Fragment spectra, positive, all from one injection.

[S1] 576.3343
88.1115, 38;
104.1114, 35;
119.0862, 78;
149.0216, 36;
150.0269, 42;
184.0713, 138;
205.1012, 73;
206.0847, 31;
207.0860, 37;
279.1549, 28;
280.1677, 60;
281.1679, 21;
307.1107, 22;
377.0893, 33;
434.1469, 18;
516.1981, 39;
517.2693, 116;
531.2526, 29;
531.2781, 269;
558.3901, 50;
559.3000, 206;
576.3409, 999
Neutral losses: C2H7N to 531.2781. Fragments with one fitting formula: 119.0862 C9H11+, 88.1115 C5H14N+. No formula scored well. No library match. RT = 2.8 min

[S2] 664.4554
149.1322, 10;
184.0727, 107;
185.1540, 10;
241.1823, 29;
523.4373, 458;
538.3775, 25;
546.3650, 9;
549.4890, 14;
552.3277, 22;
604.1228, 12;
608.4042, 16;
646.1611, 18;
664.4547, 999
Neutral losses: C2H8NO4P to 523.4373. Tentative formulas, best first: C34H67NO9P+ (score 0.35, explains 74%). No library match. RT = 2.9 min

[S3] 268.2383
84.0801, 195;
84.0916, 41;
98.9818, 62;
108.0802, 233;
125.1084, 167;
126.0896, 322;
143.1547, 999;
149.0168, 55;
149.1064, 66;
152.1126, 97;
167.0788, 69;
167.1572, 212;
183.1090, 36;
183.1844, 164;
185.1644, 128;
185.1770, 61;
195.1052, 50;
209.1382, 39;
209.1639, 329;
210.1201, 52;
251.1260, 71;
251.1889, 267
Neutral losses: C3H9N to 209.1639. Fragments with one fitting formula: 143.1547 C8H19N2+, 125.1084 C7H13N2+, 108.0802 C7H10N+, 84.0801 C5H10N+. Possible markers: 84.0801 (lysine or pipecolate immonium). No formula scored well. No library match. RT = 2.9 min

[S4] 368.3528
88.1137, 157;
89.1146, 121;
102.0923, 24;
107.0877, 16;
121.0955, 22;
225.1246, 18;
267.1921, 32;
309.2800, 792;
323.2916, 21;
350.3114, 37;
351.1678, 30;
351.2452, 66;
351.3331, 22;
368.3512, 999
Neutral losses: C3H9N to 309.2800. Tentative formulas, best first: C23H46NO2+ (score 0.19, explains 25%). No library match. RT = 2.9 min

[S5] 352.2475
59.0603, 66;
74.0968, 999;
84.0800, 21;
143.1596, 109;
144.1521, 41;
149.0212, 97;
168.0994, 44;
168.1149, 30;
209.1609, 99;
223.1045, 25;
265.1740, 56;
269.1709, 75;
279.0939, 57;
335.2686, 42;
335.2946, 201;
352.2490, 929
Ion formula C20H34NO4+; adduct and structure open. A better scan would help confirm this. Confidence 0.95. RT = 2.9 min.
Annotated peaks: m/z 352.2490 C20H34NO4+ (precursor); m/z 74.0968 C4H12N+

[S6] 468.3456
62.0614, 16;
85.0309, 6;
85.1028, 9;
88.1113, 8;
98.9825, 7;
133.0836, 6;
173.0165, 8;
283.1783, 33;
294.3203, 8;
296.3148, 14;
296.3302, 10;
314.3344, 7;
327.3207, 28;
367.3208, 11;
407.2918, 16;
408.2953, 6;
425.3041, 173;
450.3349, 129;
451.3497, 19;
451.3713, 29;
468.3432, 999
Neutral losses: H2O to 450.3349. Tentative formulas, best first: C23H51NO6P+ (score 0.84, explains 43%); C25H46N3O5+ (score 0.08, explains 52%). The first would be C23H50NO6P as [M+H]+. Under C23H51NO6P+: peaks explained: 450.3349 C23H49NO5P+, 425.3041 C21H46O6P+, 407.2918 C21H44O5P+, 367.3208 C23H43O3+, 296.3302 C20H42N+, 88.1113 C5H14N+. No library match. RT = 2.9 min

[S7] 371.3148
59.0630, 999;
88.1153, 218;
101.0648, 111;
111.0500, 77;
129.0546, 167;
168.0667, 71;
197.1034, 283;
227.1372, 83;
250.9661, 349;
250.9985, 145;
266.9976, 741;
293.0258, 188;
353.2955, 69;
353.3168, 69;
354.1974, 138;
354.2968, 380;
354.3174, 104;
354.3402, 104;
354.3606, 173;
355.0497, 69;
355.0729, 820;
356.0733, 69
Ion formula C22H43O4+; adduct and structure open. A better scan would help confirm this. RT = 3.0 min

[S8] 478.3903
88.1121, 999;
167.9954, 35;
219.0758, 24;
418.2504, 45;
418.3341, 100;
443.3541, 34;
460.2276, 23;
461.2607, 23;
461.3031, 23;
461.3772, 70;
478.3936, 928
Tentative formulas, best first: C29H52NO4+ (score 0.56, explains 52%). The first would be C29H51NO4 as [M+H]+. Under C29H52NO4+: peaks explained: 418.3341 C26H44NO3+, 88.1121 C5H14N+. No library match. RT = 3.0 min

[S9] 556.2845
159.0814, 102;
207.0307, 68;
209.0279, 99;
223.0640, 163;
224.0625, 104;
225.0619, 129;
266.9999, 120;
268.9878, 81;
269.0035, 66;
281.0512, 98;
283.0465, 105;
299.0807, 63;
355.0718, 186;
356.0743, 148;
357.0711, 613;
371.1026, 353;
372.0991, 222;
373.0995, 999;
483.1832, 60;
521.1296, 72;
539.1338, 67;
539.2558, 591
Neutral losses: NH3 to 539.2558. Tentative formulas, best first: C30H42N3O5S+ (score 0.30, explains 68%). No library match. RT = 3.0 min

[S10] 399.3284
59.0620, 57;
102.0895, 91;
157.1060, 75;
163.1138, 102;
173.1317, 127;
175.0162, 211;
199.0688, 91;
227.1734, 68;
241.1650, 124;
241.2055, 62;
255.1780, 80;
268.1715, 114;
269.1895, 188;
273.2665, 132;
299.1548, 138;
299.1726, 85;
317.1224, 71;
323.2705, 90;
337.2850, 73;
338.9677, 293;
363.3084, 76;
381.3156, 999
Tentative formulas, best first: C27H43O2+ (score 0.39, explains 24%). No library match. RT = 3.0 min

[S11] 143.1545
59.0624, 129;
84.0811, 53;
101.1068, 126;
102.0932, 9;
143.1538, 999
Ion C8H19N2+, likely [M+H]+ of C8H18N2; structure open. Likely class: Organonitrogen compounds. Confidence 0.87. RT = 3.1 min.
Annotated peaks: m/z 143.1538 C8H19N2+ (precursor); m/z 101.1068 C5H13N2+ loss of C3H6; m/z 84.0811 C5H10N+ loss of C3H9N
Chance of each structure for C8H18N2 [M+H]+: N,N'-di(propan-2-yl)ethene-1,2-diamine, CC(C)NC=CNC(C)C 0.06; N,N'-di(propan-2-yl)ethanimidamide, CC(=NC(C)C)NC(C)C 0.06; something else 0.88

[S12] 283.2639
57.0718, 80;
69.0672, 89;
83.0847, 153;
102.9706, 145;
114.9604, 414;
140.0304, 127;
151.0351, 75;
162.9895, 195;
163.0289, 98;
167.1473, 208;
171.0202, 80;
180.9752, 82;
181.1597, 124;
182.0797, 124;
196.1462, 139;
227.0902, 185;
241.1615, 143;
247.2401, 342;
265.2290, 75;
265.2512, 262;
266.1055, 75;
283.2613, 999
Tentative composition C18H35O2+. RT = 3.1 min

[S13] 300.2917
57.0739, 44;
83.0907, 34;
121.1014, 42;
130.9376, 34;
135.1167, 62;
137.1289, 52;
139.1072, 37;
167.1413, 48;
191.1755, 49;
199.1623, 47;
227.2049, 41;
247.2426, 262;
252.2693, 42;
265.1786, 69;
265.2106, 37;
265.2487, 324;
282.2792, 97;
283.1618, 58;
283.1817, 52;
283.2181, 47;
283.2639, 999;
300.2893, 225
Tentative composition C18H38NO2+. Another ion of the same compound would help confirm this. Confidence 0.57. RT = 3.1 min.
Annotated peaks: m/z 300.2893 C18H38NO2+ (precursor); m/z 283.2639 C18H35O2+ loss of NH3; m/z 282.2792 C18H36NO+ loss of H2O; m/z 252.2693 C17H34N+ loss of CH4O2; m/z 247.2426 C18H31+ loss of 2 H2O + NH3; m/z 135.1167 C10H15+ loss of C8H23NO2; m/z 121.1014 C9H13+ loss of C9H25NO2

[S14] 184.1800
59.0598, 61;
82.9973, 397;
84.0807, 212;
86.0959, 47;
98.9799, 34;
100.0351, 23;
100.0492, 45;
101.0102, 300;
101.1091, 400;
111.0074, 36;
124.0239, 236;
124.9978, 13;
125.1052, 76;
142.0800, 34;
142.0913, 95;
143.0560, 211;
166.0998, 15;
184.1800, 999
Tentative composition C10H22N3+. Another ion of the same compound would help confirm this. RT = 3.1 min

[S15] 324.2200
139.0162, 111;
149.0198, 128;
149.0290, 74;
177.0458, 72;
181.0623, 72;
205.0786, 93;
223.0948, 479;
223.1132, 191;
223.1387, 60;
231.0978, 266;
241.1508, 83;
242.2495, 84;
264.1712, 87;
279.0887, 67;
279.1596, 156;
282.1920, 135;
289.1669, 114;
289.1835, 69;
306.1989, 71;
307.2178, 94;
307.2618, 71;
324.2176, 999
Neutral losses: H2O + NH3 to 289.1835. No formula scored well. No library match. RT = 3.1 min

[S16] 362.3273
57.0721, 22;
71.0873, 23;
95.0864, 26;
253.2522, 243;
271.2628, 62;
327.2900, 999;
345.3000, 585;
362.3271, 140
Likely the lipid MG 17:0 (C20H40O4, [M+NH4]+). Confidence 0.83. RT = 3.1 min.
Annotated peaks: m/z 362.3271 C20H44NO4+ (precursor); m/z 345.3000 C20H41O4+ loss of NH3; m/z 327.2900 C20H39O3+ loss of H2O + NH3; m/z 271.2628 C17H35O2+ loss of C3H9NO2; m/z 253.2522 C17H33O+ loss of C3H11NO3

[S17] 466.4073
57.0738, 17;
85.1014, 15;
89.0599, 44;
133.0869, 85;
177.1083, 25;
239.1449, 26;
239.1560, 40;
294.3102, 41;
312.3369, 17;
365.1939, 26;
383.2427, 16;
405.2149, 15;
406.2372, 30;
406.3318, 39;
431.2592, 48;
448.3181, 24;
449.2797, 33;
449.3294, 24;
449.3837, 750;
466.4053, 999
Fragments with one fitting formula: 133.0869 C6H13O3+, 89.0599 C4H9O2+. No formula scored well. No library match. RT = 3.1 min

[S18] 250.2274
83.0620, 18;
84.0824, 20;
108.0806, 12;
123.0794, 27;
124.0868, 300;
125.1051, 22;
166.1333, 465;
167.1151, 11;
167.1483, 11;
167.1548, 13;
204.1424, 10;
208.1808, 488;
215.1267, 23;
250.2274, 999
Ion C15H28N3+, likely [M+H]+ of C15H27N3; structure open. Confidence 0.87. RT = 3.1 min.
Annotated peaks: m/z 250.2274 C15H28N3+ (precursor); m/z 208.1808 C12H22N3+ loss of C3H6; m/z 166.1333 C9H16N3+ loss of C6H12; m/z 124.0868 C6H10N3+ loss of C9H18

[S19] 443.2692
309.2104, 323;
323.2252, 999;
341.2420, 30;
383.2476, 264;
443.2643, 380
Neutral losses: C2H4O2 to 383.2476. Tentative formulas, best first: C21H39N4O4S+ (score 0.09, explains 100%). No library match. RT = 3.2 min

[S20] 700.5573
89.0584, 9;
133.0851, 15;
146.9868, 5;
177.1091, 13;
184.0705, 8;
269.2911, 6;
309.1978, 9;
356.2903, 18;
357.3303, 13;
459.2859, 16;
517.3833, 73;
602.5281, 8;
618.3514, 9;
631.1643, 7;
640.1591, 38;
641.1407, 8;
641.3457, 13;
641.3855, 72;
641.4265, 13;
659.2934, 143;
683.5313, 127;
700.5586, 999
Tentative composition C36H78NO11+. A better scan would help confirm this. RT = 3.2 min

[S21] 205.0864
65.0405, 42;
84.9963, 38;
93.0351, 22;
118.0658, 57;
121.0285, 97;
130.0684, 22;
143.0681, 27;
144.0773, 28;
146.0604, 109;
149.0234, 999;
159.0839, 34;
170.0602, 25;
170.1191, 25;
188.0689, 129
Neutral losses: C4H8 to 149.0234. Tentative formulas, best first: C12H13O3+ (score 0.94, explains 38%). Under C12H13O3+: assigned ions: 149.0234 C8H5O3+, 121.0285 C7H5O2+. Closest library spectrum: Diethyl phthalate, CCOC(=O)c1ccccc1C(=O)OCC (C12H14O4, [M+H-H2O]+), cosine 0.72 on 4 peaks; too weak to name it. RT = 3.2 min

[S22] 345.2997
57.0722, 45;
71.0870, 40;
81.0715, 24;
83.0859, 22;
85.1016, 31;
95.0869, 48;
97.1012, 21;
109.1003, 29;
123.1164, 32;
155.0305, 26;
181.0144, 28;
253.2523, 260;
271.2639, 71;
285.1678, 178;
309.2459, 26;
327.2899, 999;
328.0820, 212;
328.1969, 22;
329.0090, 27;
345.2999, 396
A weak lead: MG 17:0, C20H40O4, [M+H]+. Confidence 0.61. RT = 3.3 min.
Annotated peaks: m/z 345.2999 C20H41O4+ (precursor); m/z 327.2899 C20H39O3+ loss of H2O; m/z 271.2639 C17H35O2+ loss of C3H6O2; m/z 253.2523 C17H33O+ loss of C3H8O3

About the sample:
This injection: method: QTOF positive mode; run type: pooled QC
Dataset: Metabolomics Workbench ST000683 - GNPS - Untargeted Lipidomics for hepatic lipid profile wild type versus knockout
